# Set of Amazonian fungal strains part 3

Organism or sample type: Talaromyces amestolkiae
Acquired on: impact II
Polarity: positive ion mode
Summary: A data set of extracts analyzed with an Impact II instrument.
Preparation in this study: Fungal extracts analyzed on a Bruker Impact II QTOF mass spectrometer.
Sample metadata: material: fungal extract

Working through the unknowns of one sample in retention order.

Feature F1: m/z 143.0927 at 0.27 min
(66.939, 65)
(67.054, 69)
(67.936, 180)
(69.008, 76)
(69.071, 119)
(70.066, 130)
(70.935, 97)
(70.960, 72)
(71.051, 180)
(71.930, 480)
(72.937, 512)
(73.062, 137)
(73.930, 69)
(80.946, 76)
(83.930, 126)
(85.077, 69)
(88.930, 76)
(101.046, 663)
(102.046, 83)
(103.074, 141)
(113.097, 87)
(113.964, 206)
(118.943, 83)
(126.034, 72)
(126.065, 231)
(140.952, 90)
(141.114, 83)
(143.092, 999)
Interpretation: Losses from the precursor: NH3 to 126.065, C3H6 to 101.046. Low-mass fragments fit 113.097 C7H13O+, 85.077 C4H9N2+, 70.066 C4H8N+, 67.054 C5H7+. Commonly read as 70.066 (proline immonium), though other structures fit.

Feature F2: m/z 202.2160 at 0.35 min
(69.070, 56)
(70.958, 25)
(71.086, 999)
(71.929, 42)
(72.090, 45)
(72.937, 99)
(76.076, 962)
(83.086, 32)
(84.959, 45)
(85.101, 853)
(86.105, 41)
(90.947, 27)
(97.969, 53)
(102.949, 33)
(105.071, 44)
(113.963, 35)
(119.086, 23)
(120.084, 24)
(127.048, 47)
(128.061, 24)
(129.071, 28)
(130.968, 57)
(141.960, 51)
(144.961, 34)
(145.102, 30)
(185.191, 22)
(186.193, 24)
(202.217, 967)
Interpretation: Likely formula C12H27NO ([M+H]+, ion C12H28NO+). Confidence 0.86.
Peak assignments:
  69.070 = C5H9+ loss of C7H19NO
  71.086 = C5H11+ loss of C7H17NO
  76.076 = C3H10NO+ loss of C9H18
  85.101 = C6H13+ loss of C6H15NO
  202.217 = C12H28NO+ precursor

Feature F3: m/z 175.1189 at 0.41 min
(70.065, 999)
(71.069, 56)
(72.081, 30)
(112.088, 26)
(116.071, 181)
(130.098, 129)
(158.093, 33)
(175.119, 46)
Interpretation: Likely Arginine, NC(N)=NCCCC(N)C(=O)O (C6H14N4O2, [M+H]+). Confidence 0.85.
Peak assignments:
  70.065 = C4H8N+ loss of C2H7N3O2
  116.071 = C5H10NO2+ (piece *CCCC(N)C(=O)O)
  130.098 = C5H12N3O+ loss of CH3NO
  175.119 = C6H15N4O2+ precursor
Chance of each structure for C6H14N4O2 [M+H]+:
  Arginine, NC(N)=NCCCC(N)C(=O)O: 0.85
  something else: 0.15

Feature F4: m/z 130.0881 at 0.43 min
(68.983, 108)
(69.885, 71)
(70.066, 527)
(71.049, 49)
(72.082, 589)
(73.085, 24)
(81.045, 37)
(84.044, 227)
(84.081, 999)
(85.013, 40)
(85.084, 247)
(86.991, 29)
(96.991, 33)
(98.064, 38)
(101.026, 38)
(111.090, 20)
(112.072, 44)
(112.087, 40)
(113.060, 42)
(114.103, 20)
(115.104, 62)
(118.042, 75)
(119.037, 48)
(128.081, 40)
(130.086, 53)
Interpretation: Low-mass fragments fit 84.081 C5H10N+, 84.044 C4H6NO+, 72.082 C4H10N+, 70.066 C4H8N+. Commonly read as 84.081 (lysine or pipecolate immonium), 84.044 (glutamate or glutamine fragment), 70.066 (proline immonium), though other structures fit.

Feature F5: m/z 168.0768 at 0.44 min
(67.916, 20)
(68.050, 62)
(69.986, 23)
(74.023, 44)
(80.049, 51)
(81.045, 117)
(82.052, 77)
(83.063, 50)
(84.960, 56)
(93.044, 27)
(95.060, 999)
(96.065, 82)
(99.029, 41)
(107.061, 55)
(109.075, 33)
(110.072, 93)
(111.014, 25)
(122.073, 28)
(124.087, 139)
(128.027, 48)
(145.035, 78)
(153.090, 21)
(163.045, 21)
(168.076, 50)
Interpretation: Likely Spinacine, O=C(O)C1Cc2[nH]cnc2CN1 (C7H9N3O2, [M+H]+). Confidence 0.80.
Peak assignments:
  68.050 = C4H6N+ loss of C3H4N2O2
  80.049 = C5H6N+ loss of C2H4N2O2
  81.045 = C4H5N2+ loss of C3H5NO2
  95.060 = C5H7N2+ loss of C2H3NO2
  107.061 = C6H7N2+ loss of CH3NO2
  110.072 = C5H8N3+ histidine immonium
  124.087 = C6H10N3+ loss of CO2
  168.076 = C7H10N3O2+ precursor
Chance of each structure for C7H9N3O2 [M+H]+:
  Spinacine, O=C(O)C1Cc2[nH]cnc2CN1: 0.80
  something else: 0.20

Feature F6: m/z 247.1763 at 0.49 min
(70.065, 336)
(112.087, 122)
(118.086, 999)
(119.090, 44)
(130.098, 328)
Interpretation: Tentative formulas, best first: C10H23N4O3+ (score 0.67, explains 85%). If right, neutral C10H22N4O3, [M+H]+. Assuming C10H23N4O3+: peaks explained: 130.098 C5H12N3O+, 118.086 C5H12NO2+, 112.087 C5H10N3+, 70.065 C4H8N+.

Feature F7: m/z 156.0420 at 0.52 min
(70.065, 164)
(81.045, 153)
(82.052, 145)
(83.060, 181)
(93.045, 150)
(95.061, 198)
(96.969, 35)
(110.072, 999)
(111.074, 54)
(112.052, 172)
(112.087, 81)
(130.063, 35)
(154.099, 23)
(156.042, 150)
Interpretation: Losses from the precursor: CO2 to 112.052. Low-mass fragments fit 93.045 C5H5N2+, 81.045 C4H5N2+.

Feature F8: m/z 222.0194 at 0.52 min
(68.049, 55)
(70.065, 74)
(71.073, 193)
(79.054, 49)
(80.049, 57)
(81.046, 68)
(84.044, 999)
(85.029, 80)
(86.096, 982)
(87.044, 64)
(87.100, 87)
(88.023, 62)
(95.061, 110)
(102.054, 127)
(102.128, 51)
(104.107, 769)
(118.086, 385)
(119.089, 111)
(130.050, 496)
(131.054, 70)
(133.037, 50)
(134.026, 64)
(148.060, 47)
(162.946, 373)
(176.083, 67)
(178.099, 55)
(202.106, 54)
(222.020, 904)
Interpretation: Tentative composition C5H13KNO4S+. The call may need more than this one scan. Confidence 0.67.
Peak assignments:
  68.049 = C4H6N+ loss of CH7KO4S
  70.065 = C4H8N+ loss of CH5KO4S
  80.049 = C5H6N+ loss of H7KO4S
  84.044 = C4H6NO+ loss of CH7KO3S
  85.029 = C4H5O2+ loss of CH8KNO2S
  86.096 = C5H12N+ loss of HKO4S
  87.044 = C4H7O2+ loss of CH6KNO2S
  102.054 = C4H8NO2+ loss of CH5KO2S
  118.086 = C5H12NO2+ loss of HKO2S
  130.050 = C5H8NO3+ loss of H5KOS
  134.026 = C4H8NO2S+ loss of CH5KO2
  148.060 = C5H10NO4+ loss of H3KS
  162.946 = C2H4KO4S+ loss of C3H9N
  222.020 = C5H13KNO4S+ precursor
Chance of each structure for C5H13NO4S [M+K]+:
  choline sulfate, C[N+](C)(C)CCOS(=O)(=O)[O-]: 0.46
  something else: 0.54

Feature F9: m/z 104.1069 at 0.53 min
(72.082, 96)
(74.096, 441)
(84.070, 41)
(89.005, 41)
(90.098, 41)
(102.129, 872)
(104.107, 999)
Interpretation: Tentative composition C5H14NO+. Possibly formed in the source.

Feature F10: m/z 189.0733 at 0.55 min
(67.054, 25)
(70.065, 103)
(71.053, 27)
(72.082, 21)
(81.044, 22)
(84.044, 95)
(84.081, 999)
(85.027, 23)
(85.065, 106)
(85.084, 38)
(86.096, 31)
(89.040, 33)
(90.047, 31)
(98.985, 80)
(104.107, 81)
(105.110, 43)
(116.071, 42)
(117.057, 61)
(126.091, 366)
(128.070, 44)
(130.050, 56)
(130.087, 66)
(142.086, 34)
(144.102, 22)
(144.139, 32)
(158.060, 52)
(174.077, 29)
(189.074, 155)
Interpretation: Low-mass fragments fit 130.050 C5H8NO3+, 84.081 C5H10N+, 84.044 C4H6NO+, 70.065 C4H8N+. Commonly read as 84.081 (lysine or pipecolate immonium), though other structures fit.

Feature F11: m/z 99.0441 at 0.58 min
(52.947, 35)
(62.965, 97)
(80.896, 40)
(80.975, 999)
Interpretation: Tentative composition C5H7O2+.

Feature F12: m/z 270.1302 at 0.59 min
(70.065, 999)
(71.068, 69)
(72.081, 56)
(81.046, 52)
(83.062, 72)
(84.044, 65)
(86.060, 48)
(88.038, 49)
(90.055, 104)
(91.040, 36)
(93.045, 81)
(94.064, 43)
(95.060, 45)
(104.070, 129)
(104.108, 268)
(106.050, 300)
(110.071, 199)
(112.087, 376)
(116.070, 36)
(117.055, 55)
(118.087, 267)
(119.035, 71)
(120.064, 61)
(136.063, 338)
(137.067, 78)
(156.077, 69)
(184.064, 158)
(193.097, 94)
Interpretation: Low-mass fragments fit 119.035 C5H3N4+, 118.087 C5H12NO2+, 117.055 C5H9O3+, 110.071 C5H8N3+, 106.050 C3H8NO3+, 104.108 C5H14NO+, 104.070 C4H10NO2+, 90.055 C3H8NO2+, 84.044 C4H6NO+, 72.081 C4H10N+, 70.065 C4H8N+. Commonly read as 110.071 (histidine immonium), 104.108 (choline), 70.065 (proline immonium), though other structures fit.

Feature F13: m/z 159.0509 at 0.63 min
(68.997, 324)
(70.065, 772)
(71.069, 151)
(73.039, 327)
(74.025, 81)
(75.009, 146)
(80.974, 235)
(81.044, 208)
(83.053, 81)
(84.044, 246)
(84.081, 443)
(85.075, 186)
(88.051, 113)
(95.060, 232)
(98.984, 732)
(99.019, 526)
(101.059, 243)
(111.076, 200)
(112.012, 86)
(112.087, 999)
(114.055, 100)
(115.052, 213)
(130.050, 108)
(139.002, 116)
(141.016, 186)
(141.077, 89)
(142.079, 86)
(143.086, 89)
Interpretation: Tentative composition C4H7N4O3+. Much of the strong signal is not assigned to this ion.

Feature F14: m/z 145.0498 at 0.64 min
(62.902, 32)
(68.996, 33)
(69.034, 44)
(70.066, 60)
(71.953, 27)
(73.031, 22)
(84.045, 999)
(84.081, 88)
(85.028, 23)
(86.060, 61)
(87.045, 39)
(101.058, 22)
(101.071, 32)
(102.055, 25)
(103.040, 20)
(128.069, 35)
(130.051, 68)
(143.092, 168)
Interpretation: Tentative composition C6H9O4+. This ion alone may not settle the call. Much of the strong signal is not assigned to this ion.

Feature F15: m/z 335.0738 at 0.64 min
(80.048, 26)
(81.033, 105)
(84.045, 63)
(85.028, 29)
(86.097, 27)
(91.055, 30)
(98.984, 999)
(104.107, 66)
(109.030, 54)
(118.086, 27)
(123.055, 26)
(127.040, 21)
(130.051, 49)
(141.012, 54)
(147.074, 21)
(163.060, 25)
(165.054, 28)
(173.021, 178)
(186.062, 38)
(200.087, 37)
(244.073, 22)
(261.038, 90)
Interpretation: Losses from the precursor: C6H10O5 to 173.021. Low-mass fragments fit 104.107 C5H14NO+, 84.045 C4H6NO+.

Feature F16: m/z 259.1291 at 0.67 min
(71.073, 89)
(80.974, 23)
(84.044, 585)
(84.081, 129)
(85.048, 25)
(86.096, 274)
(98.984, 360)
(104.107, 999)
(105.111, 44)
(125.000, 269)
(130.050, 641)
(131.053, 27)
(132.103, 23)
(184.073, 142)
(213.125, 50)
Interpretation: Low-mass fragments fit 130.050 C5H8NO3+, 104.107 C5H14NO+, 86.096 C5H12N+, 84.081 C5H10N+, 84.044 C4H6NO+. Commonly read as 104.107 (choline), 84.044 (glutamate or glutamine fragment), though other structures fit.

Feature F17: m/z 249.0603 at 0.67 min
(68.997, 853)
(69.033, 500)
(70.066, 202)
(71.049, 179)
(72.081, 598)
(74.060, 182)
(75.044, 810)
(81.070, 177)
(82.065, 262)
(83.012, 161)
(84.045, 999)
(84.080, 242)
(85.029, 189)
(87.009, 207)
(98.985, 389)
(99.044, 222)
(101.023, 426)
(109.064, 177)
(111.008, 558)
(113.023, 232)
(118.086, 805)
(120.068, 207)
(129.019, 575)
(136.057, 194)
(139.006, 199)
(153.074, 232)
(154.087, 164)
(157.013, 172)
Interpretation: Losses from the precursor: C6H10O5 to 87.009, C6H12O6 to 68.997. Low-mass fragments fit 113.023 C5H5O3+, 111.008 C5H3O3+, 101.023 C4H5O3+, 85.029 C4H5O2+, 84.045 C4H6NO+, 75.044 C3H7O2+, 74.060 C3H8NO+, 71.049 C4H7O+, 70.066 C4H8N+, 69.033 C4H5O+. Commonly read as 84.045 (glutamate or glutamine fragment), 70.066 (proline immonium), though other structures fit.

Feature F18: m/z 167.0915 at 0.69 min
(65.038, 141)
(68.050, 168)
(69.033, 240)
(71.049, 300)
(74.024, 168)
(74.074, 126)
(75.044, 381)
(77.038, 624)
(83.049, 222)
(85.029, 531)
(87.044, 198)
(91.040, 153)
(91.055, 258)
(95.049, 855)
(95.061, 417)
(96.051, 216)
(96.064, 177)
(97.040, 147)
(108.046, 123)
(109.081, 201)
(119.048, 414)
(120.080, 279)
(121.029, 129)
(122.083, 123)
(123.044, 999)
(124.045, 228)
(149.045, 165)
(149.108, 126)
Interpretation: Low-mass fragments fit 97.040 C4H5N2O+, 91.040 C3H7O3+, 75.044 C3H7O2+.

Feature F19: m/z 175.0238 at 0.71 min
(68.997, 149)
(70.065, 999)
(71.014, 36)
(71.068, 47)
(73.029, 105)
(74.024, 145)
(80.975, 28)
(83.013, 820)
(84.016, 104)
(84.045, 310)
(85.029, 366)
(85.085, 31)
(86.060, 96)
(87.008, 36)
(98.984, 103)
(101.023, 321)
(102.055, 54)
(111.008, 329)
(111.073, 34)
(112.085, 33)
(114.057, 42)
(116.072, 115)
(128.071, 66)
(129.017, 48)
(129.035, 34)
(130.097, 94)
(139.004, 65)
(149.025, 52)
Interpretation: Losses from the precursor: CH2O2 + H2O to 111.008, C2H2O3 to 101.023. Low-mass fragments fit 111.008 C5H3O3+, 101.023 C4H5O3+, 85.029 C4H5O2+, 83.013 C4H3O2+.
